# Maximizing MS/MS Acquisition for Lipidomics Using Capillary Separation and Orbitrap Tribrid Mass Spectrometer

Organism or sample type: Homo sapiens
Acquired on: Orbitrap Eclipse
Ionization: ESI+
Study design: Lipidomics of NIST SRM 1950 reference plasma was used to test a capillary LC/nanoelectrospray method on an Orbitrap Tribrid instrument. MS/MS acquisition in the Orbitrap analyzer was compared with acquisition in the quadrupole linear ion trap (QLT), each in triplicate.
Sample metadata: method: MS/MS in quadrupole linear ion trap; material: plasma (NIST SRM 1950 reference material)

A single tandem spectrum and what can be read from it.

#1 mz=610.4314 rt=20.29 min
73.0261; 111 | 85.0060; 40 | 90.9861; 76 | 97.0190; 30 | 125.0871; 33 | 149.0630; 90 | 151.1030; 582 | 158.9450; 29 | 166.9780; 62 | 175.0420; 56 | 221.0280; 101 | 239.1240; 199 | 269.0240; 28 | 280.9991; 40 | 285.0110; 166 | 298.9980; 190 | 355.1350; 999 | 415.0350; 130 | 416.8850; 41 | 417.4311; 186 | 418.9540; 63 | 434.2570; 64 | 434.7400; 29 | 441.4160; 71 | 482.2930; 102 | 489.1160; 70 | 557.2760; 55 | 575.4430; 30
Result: Ion formula probably C34H60NO8+. A better scan would help confirm this. Some main peaks are unassigned, so the spectrum may be mixed.
